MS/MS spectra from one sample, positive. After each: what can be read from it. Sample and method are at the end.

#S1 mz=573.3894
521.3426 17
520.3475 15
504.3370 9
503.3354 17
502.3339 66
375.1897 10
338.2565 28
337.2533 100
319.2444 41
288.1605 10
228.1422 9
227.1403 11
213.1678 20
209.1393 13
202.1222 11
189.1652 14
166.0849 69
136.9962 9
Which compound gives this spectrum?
[M+NH4]+ of C33H49NO6; probably Phe-CA, CC(CCC(=O)NC(Cc1ccccc1)C(=O)O)C1CCC2C3C(O)CC4CC(O)CCC4(C)C3CC(O)C12C or a near isomer. It comes off at 335 s.

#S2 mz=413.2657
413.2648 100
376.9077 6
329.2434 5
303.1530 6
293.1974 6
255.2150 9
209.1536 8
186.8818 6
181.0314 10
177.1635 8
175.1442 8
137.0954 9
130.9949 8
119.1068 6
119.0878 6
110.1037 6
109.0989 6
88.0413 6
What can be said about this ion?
Tentative composition C24H38NaO4+. A better scan would help confirm this. It comes off at 340 s.

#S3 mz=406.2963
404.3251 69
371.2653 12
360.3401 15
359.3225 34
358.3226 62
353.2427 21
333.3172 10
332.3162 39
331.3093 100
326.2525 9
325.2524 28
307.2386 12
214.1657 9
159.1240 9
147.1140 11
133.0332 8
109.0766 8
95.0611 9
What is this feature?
Tentative composition C24H40NO4+. Some main peaks are unassigned, so the spectrum may be mixed. It comes off at 343 s.

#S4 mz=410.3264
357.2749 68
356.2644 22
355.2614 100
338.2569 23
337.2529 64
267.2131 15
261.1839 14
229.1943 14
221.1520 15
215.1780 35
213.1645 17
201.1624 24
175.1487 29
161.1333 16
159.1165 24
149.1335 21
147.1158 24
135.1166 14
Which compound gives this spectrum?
Ion formula C24H44NO4+; adduct and structure open. A better scan would help confirm this. Some main peaks are unassigned, so the spectrum may be mixed. It comes off at 360 s.

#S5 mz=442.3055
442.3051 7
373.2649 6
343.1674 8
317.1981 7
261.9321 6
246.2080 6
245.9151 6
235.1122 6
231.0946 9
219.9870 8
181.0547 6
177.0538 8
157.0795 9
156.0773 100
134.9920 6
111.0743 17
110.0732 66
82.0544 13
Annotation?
[M+H]+ of C26H39N3O3; a weak lead is His-C20:4, CCCCCC=CCC=CCC=CCC=CCCCC(=O)NC(Cc1ncc[nH]1)C(=O)O or something close to it. Likely class: Carboxylic acids and derivatives. Confidence 0.59. It comes off at 361 s.
Peaks: 442.3051 precursor; 235.1122 C17H15O+; 177.0538 C10H9O3+; 156.0773 C6H10N3O2+

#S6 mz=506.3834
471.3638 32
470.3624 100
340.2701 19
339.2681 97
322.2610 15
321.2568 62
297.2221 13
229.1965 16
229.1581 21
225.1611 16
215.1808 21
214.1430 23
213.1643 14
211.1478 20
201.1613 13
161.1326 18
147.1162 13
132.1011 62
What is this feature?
[M+H]+ of C30H51NO5; probably leucinodeoxycholic acid, CC(C)CC(NC(=O)CCC(C)C1CCC2C3CCC4CC(O)CCC4(C)C3CC(O)C12C)C(=O)O or a near isomer. It comes off at 372 s.

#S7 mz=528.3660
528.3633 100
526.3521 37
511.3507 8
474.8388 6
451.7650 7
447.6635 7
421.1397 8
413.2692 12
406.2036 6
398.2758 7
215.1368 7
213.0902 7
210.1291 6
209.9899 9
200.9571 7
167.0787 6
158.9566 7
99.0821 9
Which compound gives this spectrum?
Tentative composition C30H51NNaO5+. A better scan would help confirm this. It comes off at 374 s.

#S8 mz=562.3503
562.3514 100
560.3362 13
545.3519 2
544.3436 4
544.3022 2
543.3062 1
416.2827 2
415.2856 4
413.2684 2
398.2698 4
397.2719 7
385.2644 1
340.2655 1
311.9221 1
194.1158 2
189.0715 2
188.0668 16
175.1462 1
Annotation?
[M+Na]+ of C33H49NO5; probably Phe-DCA, CC(CCC(=O)NC(Cc1ccccc1)C(=O)O)C1CCC2C3CCC4CC(O)CCC4(C)C3CC(O)C12C or a near isomer. Likely class: Steroids and steroid derivatives. Confidence 0.71. It comes off at 377 s.
Structure candidates for C33H49NO5 [M+Na]+, most likely first: Phe-DCA, CC(CCC(=O)NC(Cc1ccccc1)C(=O)O)C1CCC2C3CCC4CC(O)CCC4(C)C3CC(O)C12C 22%; Phenylalanine conjugated chenodeoxycholic acid, CC(CCC(=O)NC(Cc1ccccc1)C(=O)O)C1CCC2C3C(O)CC4CC(O)CCC4(C)C3CCC12C 5%; not listed 73%
Peaks: 562.3514 precursor; 415.2856 C26H39O4+; 413.2684 C26H37O4+; 398.2698 C25H36NO3+; 194.1158 C9H17NNaO2+

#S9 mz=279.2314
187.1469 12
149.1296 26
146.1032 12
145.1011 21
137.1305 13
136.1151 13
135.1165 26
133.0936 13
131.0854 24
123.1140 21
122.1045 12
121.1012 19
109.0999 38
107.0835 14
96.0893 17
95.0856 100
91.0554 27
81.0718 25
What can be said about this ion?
Ion formula C18H31O2+; adduct and structure open. It comes off at 390 s.

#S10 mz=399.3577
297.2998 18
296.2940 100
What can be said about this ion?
[M+H]+ of C23H46N2O3; probably pendecamaine, CCCCCCCCCCCCCCCC(=O)NCCC[N+](C)(C)CC(=O)[O-] or a near isomer. A better scan would help confirm this. Confidence 0.75. It comes off at 390 s.
Structure candidates for C23H46N2O3 [M+H]+, most likely first: pendecamaine, CCCCCCCCCCCCCCCC(=O)NCCC[N+](C)(C)CC(=O)[O-] 75%; not listed 25%
Peaks: 296.2940 C19H38NO+

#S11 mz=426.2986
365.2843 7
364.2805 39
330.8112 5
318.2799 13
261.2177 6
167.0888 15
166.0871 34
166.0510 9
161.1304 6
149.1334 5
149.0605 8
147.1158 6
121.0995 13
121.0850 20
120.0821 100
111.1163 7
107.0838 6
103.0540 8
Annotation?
Ion formula C27H40NO3+; adduct and structure open. A better scan would help confirm this. It comes off at 400 s.

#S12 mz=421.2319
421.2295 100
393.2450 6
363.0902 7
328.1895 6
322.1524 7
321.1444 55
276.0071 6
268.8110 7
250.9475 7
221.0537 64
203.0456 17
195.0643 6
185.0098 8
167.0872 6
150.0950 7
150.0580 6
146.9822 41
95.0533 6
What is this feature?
Unassigned. It comes off at 401 s.

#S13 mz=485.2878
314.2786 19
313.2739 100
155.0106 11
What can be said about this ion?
Likely the lipid LPG 16:0 (C22H45O9P, [M+H]+). Confidence 0.76. It comes off at 410 s.
Peaks: 313.2739 C19H37O3+; 155.0106 C3H8O5P+

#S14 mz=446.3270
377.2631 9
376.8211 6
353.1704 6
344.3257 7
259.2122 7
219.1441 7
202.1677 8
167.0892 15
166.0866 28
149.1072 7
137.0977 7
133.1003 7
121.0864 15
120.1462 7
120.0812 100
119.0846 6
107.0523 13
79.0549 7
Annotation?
Tentative composition C27H44NO4+. Likely class: Carboxylic acids and derivatives. Confidence 0.88. It comes off at 413 s.
Peaks: 166.0866 C9H12NO2+; 133.1003 C10H13+; 120.0812 C8H10N+; 119.0846 C9H11+; 79.0549 C6H7+

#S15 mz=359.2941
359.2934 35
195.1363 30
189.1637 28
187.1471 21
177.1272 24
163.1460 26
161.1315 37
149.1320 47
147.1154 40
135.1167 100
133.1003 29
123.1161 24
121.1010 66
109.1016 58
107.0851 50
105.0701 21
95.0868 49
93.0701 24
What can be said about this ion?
[M+H-H2O]+ of C24H40O3; best candidate, uncertain: Lithocholic acid, CC(CCC(=O)O)C1CCC2C3CCC4CC(O)CCC4(C)C3CCC12C. Likely class: Steroids and steroid derivatives. Confidence 0.58. It comes off at 414 s.
Structure candidates for C24H40O3 [M+H-H2O]+, most likely first: Lithocholic acid, CC(CCC(=O)O)C1CCC2C3CCC4CC(O)CCC4(C)C3CCC12C 58%; CC(CCC(=O)O)C1CCC2C3CCC4CCCC(O)C4(C)C3CCC12C 4%; 7alpha-Hydroxy-5beta-cholan-24-oic Acid, CC(CCC(=O)O)C1CCC2C3C(O)CC4CCCCC4(C)C3CCC12C 3%; not listed 35%
Peaks: 359.2934 precursor; 189.1637 C14H21+; 187.1471 C14H19+; 177.1272 C12H17O+; 161.1315 C12H17+; 149.1320 C11H17+; 135.1167 C10H15+; 133.1003 C10H13+; 123.1161 C9H15+; 121.1010 C9H13+; 109.1016 C8H13+; 107.0851 C8H11+; 105.0701 C8H9+; 93.0701 C7H9+

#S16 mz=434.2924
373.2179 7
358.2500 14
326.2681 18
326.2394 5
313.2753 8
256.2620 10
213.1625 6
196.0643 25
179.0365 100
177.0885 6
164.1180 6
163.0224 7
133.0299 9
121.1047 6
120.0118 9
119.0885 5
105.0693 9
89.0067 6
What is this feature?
Tentative composition C22H44NO5S+. It comes off at 417 s.

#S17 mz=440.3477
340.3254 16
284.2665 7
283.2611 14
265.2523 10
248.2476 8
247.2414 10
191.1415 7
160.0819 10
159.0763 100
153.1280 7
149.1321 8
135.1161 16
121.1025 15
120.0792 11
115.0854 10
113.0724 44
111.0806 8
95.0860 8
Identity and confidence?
Tentatively the lipid FA 18:1 amide of citrulline (C24H45N3O4, [M+H]+). Confidence 0.57. It comes off at 419 s.
Peaks: 265.2523 C18H33O+; 247.2414 C18H31+; 159.0763 C6H11N2O3+; 153.1280 C10H17O+; 149.1321 C11H17+; 135.1161 C10H15+; 111.0806 C7H11O+; 95.0860 C7H11+

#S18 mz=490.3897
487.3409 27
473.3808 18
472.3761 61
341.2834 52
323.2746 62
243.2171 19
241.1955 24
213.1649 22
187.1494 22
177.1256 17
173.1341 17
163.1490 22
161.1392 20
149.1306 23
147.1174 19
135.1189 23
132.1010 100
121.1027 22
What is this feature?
Ion formula C30H52NO4+; adduct and structure open. A better scan would help confirm this. It comes off at 419 s.

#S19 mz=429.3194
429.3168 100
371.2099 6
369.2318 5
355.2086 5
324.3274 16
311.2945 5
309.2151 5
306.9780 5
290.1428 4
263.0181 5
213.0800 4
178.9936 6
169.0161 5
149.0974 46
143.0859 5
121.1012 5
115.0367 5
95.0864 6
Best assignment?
Fragments with one fitting formula: 143.0859 C11H11+, 121.1012 C9H13+. It comes off at 421 s.

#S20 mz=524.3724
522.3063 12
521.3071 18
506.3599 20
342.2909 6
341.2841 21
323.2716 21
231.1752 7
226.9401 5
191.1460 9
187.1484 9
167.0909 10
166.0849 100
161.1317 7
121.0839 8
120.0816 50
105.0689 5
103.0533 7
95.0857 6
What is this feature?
Tentative composition C26H55NO7P+. A better scan would help confirm this. It comes off at 422 s.

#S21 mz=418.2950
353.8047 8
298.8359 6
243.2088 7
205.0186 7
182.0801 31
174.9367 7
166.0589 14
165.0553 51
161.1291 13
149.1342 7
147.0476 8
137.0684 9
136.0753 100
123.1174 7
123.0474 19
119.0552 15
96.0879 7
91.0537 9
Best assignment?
Likely the lipid FA 16:1 amide of tyrosine (C25H39NO4, [M+H]+). Confidence 0.76. It comes off at 423 s.
Peaks: 182.0801 C9H12NO3+; 165.0553 C9H9O3+; 136.0753 C8H10NO+; 123.1174 C9H15+; 91.0537 C7H7+

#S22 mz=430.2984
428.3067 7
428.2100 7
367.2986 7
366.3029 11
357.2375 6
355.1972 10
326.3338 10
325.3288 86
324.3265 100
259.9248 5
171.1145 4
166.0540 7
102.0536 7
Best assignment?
Ion formula C23H44NO4S+; adduct and structure open. A better scan would help confirm this. It comes off at 428 s.

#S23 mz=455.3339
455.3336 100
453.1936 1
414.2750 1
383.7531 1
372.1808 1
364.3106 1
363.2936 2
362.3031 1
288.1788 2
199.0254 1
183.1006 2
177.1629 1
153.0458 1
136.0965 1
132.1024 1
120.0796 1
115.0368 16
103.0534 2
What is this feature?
Tentative composition C24H48NaO6+. Confidence 0.79. It comes off at 432 s.
Peaks: 455.3336 precursor; 183.1006 C10H15O3+; 177.1629 C13H21+; 115.0368 C3H8NaO3+; 103.0534 C8H7+

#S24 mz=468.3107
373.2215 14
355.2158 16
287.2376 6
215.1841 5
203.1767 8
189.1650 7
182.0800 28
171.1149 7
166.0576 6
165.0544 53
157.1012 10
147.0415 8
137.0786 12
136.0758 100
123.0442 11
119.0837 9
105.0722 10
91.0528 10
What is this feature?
Likely the lipid FA 20:4 amide of tyrosine (C29H41NO4, [M+H]+). A better scan would help confirm this. Confidence 0.71. It comes off at 436 s.
Peaks: 287.2376 C20H31O+; 182.0800 C9H12NO3+; 165.0544 C9H9O3+; 157.1012 C12H13+; 136.0758 C8H10NO+; 123.0442 C7H7O2+

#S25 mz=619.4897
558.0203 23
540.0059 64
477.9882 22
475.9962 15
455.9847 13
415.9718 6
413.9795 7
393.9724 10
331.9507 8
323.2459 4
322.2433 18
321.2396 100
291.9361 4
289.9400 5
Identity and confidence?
Ion formula C36H68NaO6+; adduct and structure open. Some main peaks are unassigned, so the spectrum may be mixed. It comes off at 437 s.

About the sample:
Species: Mus musculus
Acquired on: impact
Study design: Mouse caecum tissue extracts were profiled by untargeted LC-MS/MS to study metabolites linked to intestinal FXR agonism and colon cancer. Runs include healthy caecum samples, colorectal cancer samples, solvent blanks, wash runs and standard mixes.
Sample metadata: material: caecum tissue; method: C18 RP-UHPLC, Bruker Maxis Impact, positive ESI; extract: methanol-water (1:1); health: healthy
Study: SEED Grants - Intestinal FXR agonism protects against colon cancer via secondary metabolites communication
Keywords: SEED Grants, Mouse, GNPS, Metabolomics
Repository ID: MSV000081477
